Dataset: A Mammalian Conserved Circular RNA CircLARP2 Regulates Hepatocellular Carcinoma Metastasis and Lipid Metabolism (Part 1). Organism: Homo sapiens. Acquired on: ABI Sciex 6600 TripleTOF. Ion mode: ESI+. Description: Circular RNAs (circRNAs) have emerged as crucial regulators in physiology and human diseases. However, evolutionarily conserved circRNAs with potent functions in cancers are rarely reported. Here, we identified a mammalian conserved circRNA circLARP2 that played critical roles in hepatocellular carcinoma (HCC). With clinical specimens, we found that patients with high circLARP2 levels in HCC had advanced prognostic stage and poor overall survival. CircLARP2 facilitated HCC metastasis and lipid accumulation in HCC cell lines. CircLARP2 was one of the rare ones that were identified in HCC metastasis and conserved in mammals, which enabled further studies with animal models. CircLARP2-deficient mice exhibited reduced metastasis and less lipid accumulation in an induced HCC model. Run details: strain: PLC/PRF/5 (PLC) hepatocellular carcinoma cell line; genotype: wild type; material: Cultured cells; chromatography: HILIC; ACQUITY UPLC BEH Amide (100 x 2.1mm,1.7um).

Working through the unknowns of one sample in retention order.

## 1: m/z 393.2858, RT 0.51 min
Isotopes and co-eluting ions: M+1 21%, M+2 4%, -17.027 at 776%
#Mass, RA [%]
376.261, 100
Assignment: Tentatively CC(C)(C)C(=O)Nc1cc(NC(=O)C(C)(C)C)cc(NC(=O)C(C)(C)C)c1 (C21H33N3O3, [M+NH4]+). Class: Benzene and substituted derivatives. A better scan would help confirm this. Confidence 0.55.
Chance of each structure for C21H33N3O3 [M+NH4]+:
- CC(C)(C)C(=O)Nc1cc(NC(=O)C(C)(C)C)cc(NC(=O)C(C)(C)C)c1 55%
- other 45%
Annotated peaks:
- 376.261: C21H34N3O3+

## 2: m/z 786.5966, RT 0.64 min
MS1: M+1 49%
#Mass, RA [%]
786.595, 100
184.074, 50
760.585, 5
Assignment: Composition C44H85NO8P+; not identified further. A better scan would help confirm this. Confidence 0.98.
Annotated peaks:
- 760.585: C42H83NO8P+
- 786.595: precursor

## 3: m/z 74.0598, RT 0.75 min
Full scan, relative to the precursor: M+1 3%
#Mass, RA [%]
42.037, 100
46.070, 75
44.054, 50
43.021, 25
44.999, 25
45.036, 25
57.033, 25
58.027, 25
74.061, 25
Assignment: Ion formula probably C3H8NO+. Some main peaks are unassigned, so the spectrum may be mixed.

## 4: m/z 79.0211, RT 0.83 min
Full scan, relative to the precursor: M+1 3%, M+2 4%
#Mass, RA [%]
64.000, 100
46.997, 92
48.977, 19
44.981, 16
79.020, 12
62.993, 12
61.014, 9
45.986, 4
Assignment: Ion formula probably C2H7OS+. The call may need more than this one scan. Some main peaks are unassigned, so the spectrum may be mixed.

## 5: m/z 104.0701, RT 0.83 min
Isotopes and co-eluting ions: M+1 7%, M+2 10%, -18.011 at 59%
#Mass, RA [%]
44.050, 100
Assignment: Composition C4H10NO2+; not identified further. A better scan would help confirm this. Confidence 0.98.
Chance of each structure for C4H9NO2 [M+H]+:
- Dimethylglycine, CN(C)CC(=O)O 14%
- N-Ethylglycine, CCNCC(=O)O 7%
- Methyl L-alaninate, COC(=O)C(C)N 4%
- 2-aminobutyric acid, CCC(N)C(=O)O 4%
- 3-amino-1-hydroxybutan-2-one, CC(N)C(=O)CO 4%
- other 67%
Annotated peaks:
- 44.050: C2H6N+

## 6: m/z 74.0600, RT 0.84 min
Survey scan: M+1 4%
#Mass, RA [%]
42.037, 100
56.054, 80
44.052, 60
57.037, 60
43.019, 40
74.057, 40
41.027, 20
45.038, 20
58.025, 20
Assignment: Composition C3H8NO+; not identified further. Some main peaks are unassigned, so the spectrum may be mixed.

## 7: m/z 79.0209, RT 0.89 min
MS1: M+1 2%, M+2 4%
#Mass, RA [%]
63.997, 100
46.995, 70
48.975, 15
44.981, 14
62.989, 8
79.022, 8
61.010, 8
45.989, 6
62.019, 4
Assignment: Composition C2H7OS+; not identified further. Class: Sulfoxides. Confidence 0.93.
Annotated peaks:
- 44.981: CHS+
- 46.995: CH3S+
- 48.975: HOS+
- 61.010: C2H5S+
- 62.989: CH3OS+
- 79.022: precursor

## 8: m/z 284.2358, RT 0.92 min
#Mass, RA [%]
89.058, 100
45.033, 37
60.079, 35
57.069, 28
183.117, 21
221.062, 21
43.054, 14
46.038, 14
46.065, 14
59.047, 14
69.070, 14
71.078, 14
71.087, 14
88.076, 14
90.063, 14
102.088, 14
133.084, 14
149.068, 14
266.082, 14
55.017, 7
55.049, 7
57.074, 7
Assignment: Small ions: 88.076 C4H10NO+, 69.070 C5H9+, 57.069 C4H9+, 55.017 C3H3O+, 46.065 C2H8N+, 45.033 C2H5O+, 43.054 C3H7+. The spectrum may be mixed.

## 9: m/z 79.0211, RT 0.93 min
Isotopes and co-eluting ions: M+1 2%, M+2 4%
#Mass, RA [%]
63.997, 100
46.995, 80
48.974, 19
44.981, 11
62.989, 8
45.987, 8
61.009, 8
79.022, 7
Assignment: Composition C2H7OS+; not identified further. Class: Sulfoxides. Confidence 0.93.
Annotated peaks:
- 44.981: CHS+
- 46.995: CH3S+
- 48.974: HOS+
- 61.009: C2H5S+
- 62.989: CH3OS+
- 79.022: precursor

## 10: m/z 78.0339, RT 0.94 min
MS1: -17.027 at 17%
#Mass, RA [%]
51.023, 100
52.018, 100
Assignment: Ion formula probably C5H4N+. May be an in-source fragment. Confidence 0.53.
Annotated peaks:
- 51.023: C4H3+
- 52.018: C3H2N+

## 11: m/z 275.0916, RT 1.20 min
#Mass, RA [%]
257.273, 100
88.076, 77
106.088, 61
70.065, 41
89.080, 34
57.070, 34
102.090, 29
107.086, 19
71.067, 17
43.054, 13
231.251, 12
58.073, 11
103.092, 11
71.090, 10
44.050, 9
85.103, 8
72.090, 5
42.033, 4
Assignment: Small ions: 107.086 C8H11+, 88.076 C4H10NO+, 70.065 C4H8N+, 57.070 C4H9+, 44.050 C2H6N+, 43.054 C3H7+.

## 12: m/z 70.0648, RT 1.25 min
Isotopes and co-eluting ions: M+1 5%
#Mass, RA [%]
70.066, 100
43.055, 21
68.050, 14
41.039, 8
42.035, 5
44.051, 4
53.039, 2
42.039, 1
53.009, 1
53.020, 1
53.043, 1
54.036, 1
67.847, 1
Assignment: Ion formula probably C4H8N+. May be an in-source fragment. Confidence 0.90.
Annotated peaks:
- 41.039: C3H5+
- 43.055: C3H7+
- 53.039: C4H5+
- 70.066: precursor

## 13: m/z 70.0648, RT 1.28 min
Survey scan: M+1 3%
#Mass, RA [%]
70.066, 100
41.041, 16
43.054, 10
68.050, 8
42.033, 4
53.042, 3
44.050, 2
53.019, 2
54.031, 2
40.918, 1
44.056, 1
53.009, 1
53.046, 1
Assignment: Composition C4H8N+; not identified further. A better scan would help confirm this.

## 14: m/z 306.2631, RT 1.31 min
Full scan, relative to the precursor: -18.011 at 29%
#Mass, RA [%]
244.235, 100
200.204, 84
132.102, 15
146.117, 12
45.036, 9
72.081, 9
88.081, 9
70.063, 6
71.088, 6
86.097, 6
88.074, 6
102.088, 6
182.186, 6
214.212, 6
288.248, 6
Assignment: Composition C16H36NO4+; not identified further. A better scan would help confirm this. Some main peaks are unassigned, so the spectrum may be mixed.

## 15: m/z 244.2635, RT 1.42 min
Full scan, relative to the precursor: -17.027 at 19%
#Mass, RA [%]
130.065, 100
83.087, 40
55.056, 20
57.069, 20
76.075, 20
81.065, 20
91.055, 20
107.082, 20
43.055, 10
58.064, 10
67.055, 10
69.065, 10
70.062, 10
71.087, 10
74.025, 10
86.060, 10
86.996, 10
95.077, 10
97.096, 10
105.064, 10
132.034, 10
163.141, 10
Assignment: Ion formula probably C15H34NO+.

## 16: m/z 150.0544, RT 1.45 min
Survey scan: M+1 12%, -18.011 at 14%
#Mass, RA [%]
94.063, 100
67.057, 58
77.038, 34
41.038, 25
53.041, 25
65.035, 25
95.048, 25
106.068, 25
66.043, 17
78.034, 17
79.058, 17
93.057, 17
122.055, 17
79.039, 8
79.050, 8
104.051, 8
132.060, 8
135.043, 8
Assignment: Composition C8H8NO2+; not identified further. A better scan would help confirm this. Some main peaks are unassigned, so the spectrum may be mixed.

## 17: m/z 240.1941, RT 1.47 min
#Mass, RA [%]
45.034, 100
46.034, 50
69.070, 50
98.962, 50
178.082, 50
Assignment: C12H27NNaO2+; most likely C12H27NO2 as [M+Na]+. No structure assigned. Another ion of the same compound would help confirm this. Confidence 0.83. The spectrum may be mixed.
Annotated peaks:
- 45.034: C2H5O+
- 69.070: C5H9+

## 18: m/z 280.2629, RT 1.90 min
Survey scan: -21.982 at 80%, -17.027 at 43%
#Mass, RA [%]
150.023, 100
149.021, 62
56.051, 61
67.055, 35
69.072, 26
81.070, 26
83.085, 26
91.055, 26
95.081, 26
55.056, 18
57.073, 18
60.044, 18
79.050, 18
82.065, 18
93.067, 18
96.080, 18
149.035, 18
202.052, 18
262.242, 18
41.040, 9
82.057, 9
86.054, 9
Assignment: Ion formula probably C18H34NO+. The call may need more than this one scan. Some main peaks are unassigned, so the spectrum may be mixed.

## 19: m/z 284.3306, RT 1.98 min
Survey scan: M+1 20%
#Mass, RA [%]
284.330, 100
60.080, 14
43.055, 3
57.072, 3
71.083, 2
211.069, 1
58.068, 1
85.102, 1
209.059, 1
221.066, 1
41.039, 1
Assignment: C19H42N+; most likely C19H42N as [M]+. No structure assigned. Class: Organonitrogen compounds. A better scan would help confirm this. Confidence 0.93.
Chance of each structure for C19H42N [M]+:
- cetrimonium, CCCCCCCCCCCCCCCC[N+](C)(C)C 16%
- other 84%
Annotated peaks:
- 41.039: C3H5+
- 43.055: C3H7+
- 60.080: C3H10N+
- 85.102: C6H13+
- 284.330: precursor

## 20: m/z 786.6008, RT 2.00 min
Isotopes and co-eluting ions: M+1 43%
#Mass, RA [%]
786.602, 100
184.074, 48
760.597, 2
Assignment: Composition C44H85NO8P+; not identified further. Class: Glycerophospholipids. A better scan would help confirm this. Confidence 0.98.

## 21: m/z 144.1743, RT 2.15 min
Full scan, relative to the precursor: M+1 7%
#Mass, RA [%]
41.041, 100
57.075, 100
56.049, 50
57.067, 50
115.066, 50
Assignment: Composition C9H22N+; not identified further. A better scan would help confirm this. Some main peaks are unassigned, so the spectrum may be mixed.

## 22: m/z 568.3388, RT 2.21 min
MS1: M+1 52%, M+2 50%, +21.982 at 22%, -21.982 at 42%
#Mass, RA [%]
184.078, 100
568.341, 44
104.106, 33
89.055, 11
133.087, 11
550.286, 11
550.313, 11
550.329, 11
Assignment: Composition C30H51NO7P+; not identified further. A better scan would help confirm this.
